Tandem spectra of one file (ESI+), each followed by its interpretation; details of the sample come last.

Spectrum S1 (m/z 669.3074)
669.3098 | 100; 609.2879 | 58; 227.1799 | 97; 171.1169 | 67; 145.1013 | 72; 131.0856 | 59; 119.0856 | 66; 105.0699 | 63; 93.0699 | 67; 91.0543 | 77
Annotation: Precursor loses C2H4O2 to 609.2879. Fragments with one fitting formula: 171.1169 C13H15+, 145.1013 C11H13+, 131.0856 C10H11+, 119.0856 C9H11+, 105.0699 C8H9+, 93.0699 C7H9+, 91.0543 C7H7+. Often a marker: 91.0543 (benzyl or tropylium); isomers are possible. Tentative formulas, best first: C28H49N2O16+ (score 0.42, explains 100%). RT = 6.0 min

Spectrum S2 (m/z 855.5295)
437.2034 | 28 [C19H33O11+]; 133.0864 | 48; 105.0699 | 34 [C8H9+]; 95.0857 | 35 [C7H11+]; 93.0699 | 27 [C7H9+]; 89.0598 | 100 [C4H9O2+]; 87.0443 | 38 [C4H7O2+]; 81.0701 | 28 [C6H9+]; 81.0337 | 46 [C5H5O+]; 79.0544 | 30 [C6H7+]
Annotation: [M+Na]+ of C40H80O17; best candidate, uncertain: CCCCCCCCCC(=O)OCCOCCOCCOCCOCCOCCOCCOCCOCCOCCOCCOCCOCCOCCOCCO. Class: Fatty Acyls. This ion alone may not settle the call. RT = 6.0 min

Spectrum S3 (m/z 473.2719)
473.2730 | 100 [C22H42NaO9+ precursor]; 415.2670 | 5 [C20H40NaO7+ loss of C2H2O2]; 404.2028 | 2; 403.2005 | 4; 319.1364 | 15 [C12H24NaO8+]; 199.1692 | 6 [C12H23O2+ (piece *CCOC(=O)CCCCCCCCC)]; 95.0856 | 3 [C7H11+]; 89.0598 | 4 [C4H9O2+]; 81.0701 | 3 [C6H9+]; 57.0704 | 2 [C4H9+ (piece *CCCC)]
Annotation: [M+Na]+ of C22H42O9, probably CCCCCCCCCC(=O)OCCOCCOCCOCCOCCOCC(=O)O. RT = 6.0 min.
Chance of each structure for C22H42O9 [M+Na]+: 73% CCCCCCCCCC(=O)OCCOCCOCCOCCOCCOCC(=O)O; 27% none of these

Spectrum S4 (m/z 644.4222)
539.2720 | 7; 200.1727 | 5; 199.1694 | 100 [C12H23O2+ (piece *CCOC(=O)CCCCCCCCC)]; 195.9588 | 6; 190.9534 | 9; 172.9429 | 15; 154.9323 | 5; 133.0860 | 5; 103.0390 | 15 [C4H7O3+ (piece *CCOCC(=O)O)]; 89.0598 | 9 [C4H9O2+]
Annotation: [M+NH4]+ of C30H58O13, probably CCCCCCCCCC(=O)OCCOCCOCCOCCOCCOCCOCCOCCOCCOCC(=O)O. Class: Carboxylic acids and derivatives. RT = 6.0 min.
Chance of each structure for C30H58O13 [M+NH4]+: 76% CCCCCCCCCC(=O)OCCOCCOCCOCCOCCOCCOCCOCCOCCOCC(=O)O; 24% none of these

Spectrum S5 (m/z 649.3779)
649.3768 | 100 [C30H58NaO13+ precursor]; 271.2060 | 10 [C19H27O+]; 133.0860 | 29; 95.0854 | 10 [C7H11+]; 93.0700 | 10 [C7H9+]; 89.0598 | 52 [C4H9O2+]; 87.0442 | 22 [C4H7O2+]; 81.0700 | 9 [C6H9+]; 71.0859 | 11 [C5H11+]; 57.0704 | 9 [C4H9+]
Annotation: [M+Na]+ of C30H58O13; best candidate, uncertain: CCCCCCCCCC(=O)OCCOCCOCCOCCOCCOCCOCCOCCOCCOCC(=O)O. A better scan would help confirm this. RT = 6.0 min.
Chance of each structure for C30H58O13 [M+Na]+: 60% CCCCCCCCCC(=O)OCCOCCOCCOCCOCCOCCOCCOCCOCCOCC(=O)O; 40% none of these

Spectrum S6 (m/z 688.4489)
200.1726 | 6; 199.1694 | 100 [C12H23O2+]; 177.1125 | 3; 133.0860 | 10; 131.0704 | 2; 103.0390 | 14 [C4H7O3+]; 89.0598 | 19 [C4H9O2+]; 87.0442 | 7 [C4H7O2+]; 73.0287 | 3; 71.0858 | 3
Annotation: [M+NH4]+ of C32H62O14; best candidate, uncertain: CCCCCCCCCC(=O)OCCOCCOCCOCCOCCOCCOCCOCCOCCOCCOCC(=O)O. Class: Carboxylic acids and derivatives. RT = 6.0 min.
Chance of each structure for C32H62O14 [M+NH4]+: 50% CCCCCCCCCC(=O)OCCOCCOCCOCCOCCOCCOCCOCCOCCOCCOCC(=O)O; 5% CCCCCCCCCC(=O)OCCOC(=O)COCCOCCOCCOCCOCCOCCOCCOCCOCCO (in silico); 45% none of these

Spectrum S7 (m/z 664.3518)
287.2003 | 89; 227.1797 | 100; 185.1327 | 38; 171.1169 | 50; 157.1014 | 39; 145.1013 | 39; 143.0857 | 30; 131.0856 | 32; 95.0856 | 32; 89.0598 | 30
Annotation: Fragments with one fitting formula: 171.1169 C13H15+, 157.1014 C12H13+, 145.1013 C11H13+, 143.0857 C11H11+, 131.0856 C10H11+, 95.0856 C7H11+, 89.0598 C4H9O2+. Often a marker: 89.0598 (polyethylene glycol unit); isomers are possible. Tentative formulas, best first: C31H54NO14+ (score 0.31, explains 100%). RT = 6.0 min

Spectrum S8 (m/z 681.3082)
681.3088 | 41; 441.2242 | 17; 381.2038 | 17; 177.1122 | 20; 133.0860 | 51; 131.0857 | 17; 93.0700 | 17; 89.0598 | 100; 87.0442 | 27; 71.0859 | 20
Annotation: Fragments with one fitting formula: 131.0857 C10H11+, 93.0700 C7H9+, 89.0598 C4H9O2+, 87.0442 C4H7O2+, 71.0859 C5H11+. Often a marker: 89.0598 (polyethylene glycol unit); isomers are possible. Tentative formulas, best first: C29H49N2O16+ (score 0.37, explains 100%); C27H54O17P+ (score 0.17, explains 100%). RT = 6.0 min

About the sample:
Source: Homo sapiens
Acquired on: Q Exactive
Study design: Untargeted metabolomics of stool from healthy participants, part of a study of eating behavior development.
Method: C18 RP-UHPLC, Q Exactive, positive mode
Clinical group: healthy
Material: stool
Extract: ethanol-water (9:1)
Study: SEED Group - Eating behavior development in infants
Tags: Metabolomics
